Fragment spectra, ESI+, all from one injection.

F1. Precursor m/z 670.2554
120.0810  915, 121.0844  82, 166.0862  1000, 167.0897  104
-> Best ion formula, uncertain: C27H44NO18+. This ion alone may not settle the call. Confidence 0.77. RT 34 s.
Peak assignments: 166.0862 C9H12NO2+; 120.0810 C8H10N+

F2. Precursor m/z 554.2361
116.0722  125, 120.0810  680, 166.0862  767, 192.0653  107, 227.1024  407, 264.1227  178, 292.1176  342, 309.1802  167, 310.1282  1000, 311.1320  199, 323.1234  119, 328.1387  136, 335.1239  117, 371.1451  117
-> By mass alone: 120.0810 C8H10N+. Commonly read as 120.0810 (phenylalanine immonium), though other structures fit. RT 36 s.

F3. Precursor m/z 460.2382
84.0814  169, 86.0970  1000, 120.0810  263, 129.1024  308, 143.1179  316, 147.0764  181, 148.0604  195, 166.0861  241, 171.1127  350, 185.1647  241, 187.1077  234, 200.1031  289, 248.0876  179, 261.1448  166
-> By mass alone: 147.0764 C5H11N2O3+, 129.1024 C6H13N2O+, 120.0810 C8H10N+, 86.0970 C5H12N+, 84.0814 C5H10N+. Commonly read as 120.0810 (phenylalanine immonium), 86.0970 (leucine or isoleucine immonium), 84.0814 (lysine or pipecolate immonium), though other structures fit. RT 37 s.

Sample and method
Listed for the study as a whole: Homo sapiens, environmental samples
Mass spectrometer: Orbitrap (Q-Exactive)
Preparation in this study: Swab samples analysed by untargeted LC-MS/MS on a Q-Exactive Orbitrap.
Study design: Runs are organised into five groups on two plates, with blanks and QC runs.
Material: swab
